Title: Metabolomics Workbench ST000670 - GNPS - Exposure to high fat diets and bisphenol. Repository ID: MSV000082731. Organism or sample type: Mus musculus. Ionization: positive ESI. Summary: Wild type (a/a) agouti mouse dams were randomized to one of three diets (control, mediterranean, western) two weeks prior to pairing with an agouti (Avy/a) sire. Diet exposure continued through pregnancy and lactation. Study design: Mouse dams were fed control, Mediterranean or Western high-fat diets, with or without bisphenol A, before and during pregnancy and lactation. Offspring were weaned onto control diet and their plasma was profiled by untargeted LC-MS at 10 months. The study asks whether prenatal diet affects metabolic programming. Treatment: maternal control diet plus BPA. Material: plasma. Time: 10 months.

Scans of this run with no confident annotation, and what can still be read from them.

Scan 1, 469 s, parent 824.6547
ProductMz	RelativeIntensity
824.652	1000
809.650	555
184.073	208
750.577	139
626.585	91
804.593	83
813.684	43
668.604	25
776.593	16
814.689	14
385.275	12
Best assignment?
Best ion formula, uncertain: C48H91NO7P+. A better scan would help confirm this.

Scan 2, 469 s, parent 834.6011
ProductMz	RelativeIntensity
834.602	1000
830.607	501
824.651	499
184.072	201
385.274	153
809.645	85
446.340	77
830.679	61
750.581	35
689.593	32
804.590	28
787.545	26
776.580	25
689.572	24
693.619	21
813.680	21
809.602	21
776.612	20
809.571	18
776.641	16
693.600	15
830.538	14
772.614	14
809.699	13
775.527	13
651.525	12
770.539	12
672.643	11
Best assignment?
Best ion formula, uncertain: C48H85NO8P+.

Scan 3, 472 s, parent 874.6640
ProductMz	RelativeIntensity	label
848.653	1000	C50H91NO7P+ (C2H2 lost)
874.669	994	C52H93NO7P+ precursor
184.073	297	C5H15NO4P+
790.631	95
816.655	31
Identity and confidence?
Likely formula C52H92NO7P ([M+H]+, ion C52H93NO7P+). A better scan would help confirm this.

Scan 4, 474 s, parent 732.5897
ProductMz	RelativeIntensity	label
591.572	1000	C39H75O3+
732.591	890	C41H83NO7P+ precursor
339.290	125	C21H39O3+
686.572	118
669.548	30
184.073	27
387.287	22
Best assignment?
Best ion formula, uncertain: C41H83NO7P+. A better scan would help confirm this.

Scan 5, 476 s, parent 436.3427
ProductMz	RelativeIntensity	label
149.023	1000	C8H5O3+
391.287	120	C24H39O4+ (C2H7N lost)
167.033	108	C8H7O4+
279.159	53	C16H23O4+
191.071	25
Identity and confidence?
Likely formula C26H42O4 ([M+NH4]+, ion C26H46NO4+). A better scan would help confirm this.

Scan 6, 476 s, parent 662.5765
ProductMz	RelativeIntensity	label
313.275	1000	C19H37O3+
551.501	750	C35H67O4+
662.568	535	C41H76NO5+ precursor
627.537	334	C41H71O4+ (H2O + NH3 lost)
586.543	267	C35H72NO5+ (C6H4 lost)
645.546	267	C41H73O5+ (NH3 lost)
339.291	245	C21H39O3+
391.278	160
363.292	157
337.275	148	C21H37O3+
586.411	116
586.455	104
289.257	65
365.307	60	C23H41O3+
239.233	56
551.545	51
264.274	35
436.338	30
391.302	28
549.722	22
Annotation?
Best ion formula, uncertain: C41H76NO5+. A better scan would help confirm this.

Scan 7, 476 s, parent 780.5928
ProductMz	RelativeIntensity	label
780.589	1000	C45H83NO7P+ precursor
756.589	268
361.274	252	C23H37O3+
420.325	234
639.570	103	C43H75O3+
337.274	100	C21H37O3+
615.572	26	C41H75O3+
484.281	20	C25H43NO6P+
322.347	19	C22H44N+
721.480	18
203.177	14
597.484	13
627.546	12	C38H76O4P+
335.331	11	C23H43O+
184.074	11
460.287	11
269.226	10
339.290	9
313.278	8
494.363	7
662.574	7
645.551	7
762.567	6
363.284	6
621.544	6
146.980	5
Identity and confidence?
Ion formula C45H83NO7P+; adduct and structure open. Class: Glycerophospholipids.

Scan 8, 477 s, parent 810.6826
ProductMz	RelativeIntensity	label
792.673	1000	C48H90NO7+ (H2O lost)
630.619	432	C42H80NO2+
790.632	351
810.672	312
264.269	234	C18H34N+
184.073	229	C9H12O4+•
612.609	114	C42H78NO+
648.629	52	C42H82NO3+
282.279	25
Best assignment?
A weak lead: HexCer 42:2;O2, C48H91NO8, [M+H]+.

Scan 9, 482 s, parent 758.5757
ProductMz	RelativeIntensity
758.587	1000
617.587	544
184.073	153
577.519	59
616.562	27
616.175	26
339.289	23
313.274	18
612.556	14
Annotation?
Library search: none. Candidate ion formulas, none certain: C42H80NO10+ (score 0.17, explains 90%); C42H81NO8P+ (score 0.11, explains 90%).

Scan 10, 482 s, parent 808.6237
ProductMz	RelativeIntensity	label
758.581	1000	C46H81NO5P+ (CH6O2 lost)
617.586	641	C41H77O3+
667.601	358	C45H79O3+
184.073	234	C5H15NO4P+
749.513	54
625.520	31
Best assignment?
Best ion formula, uncertain: C47H87NO7P+. A better scan would help confirm this.

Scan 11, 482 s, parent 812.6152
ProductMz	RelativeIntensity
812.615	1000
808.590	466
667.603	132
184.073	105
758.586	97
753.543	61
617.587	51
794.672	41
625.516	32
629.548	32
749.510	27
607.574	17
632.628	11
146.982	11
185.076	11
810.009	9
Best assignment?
Best ion formula, uncertain: C44H88NNaO8P+.

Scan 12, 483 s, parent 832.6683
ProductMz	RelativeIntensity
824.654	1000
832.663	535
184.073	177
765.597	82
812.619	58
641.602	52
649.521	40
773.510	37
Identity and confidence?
Ion formula C48H91NNaO8+; adduct and structure open. This ion alone may not settle the call. Much of the strong signal is not assigned to this ion.

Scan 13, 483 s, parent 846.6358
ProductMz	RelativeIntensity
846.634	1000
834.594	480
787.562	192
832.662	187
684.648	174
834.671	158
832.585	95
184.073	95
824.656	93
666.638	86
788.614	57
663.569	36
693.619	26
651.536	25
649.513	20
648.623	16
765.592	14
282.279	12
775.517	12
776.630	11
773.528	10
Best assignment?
Best ion formula, uncertain: C48H90NNaO7P+. A better scan would help confirm this.

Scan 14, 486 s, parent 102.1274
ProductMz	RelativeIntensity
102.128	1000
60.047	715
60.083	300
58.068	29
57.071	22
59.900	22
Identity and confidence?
Best ion formula, uncertain: C6H16N+.

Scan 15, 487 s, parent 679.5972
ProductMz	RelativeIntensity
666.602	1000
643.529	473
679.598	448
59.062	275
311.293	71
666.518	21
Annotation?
Likely inorganic or metal-containing ion.

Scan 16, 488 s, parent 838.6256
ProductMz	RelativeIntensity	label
838.630	1000	C46H90NNaO8P+ precursor
788.615	687
184.072	172
779.554	59	C43H81NaO8P+ (C3H9N lost)
655.563	28
779.605	21
Which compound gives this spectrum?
A weak lead: PC 38:1, C46H90NO8P, [M+Na]+. A better scan would help confirm this.
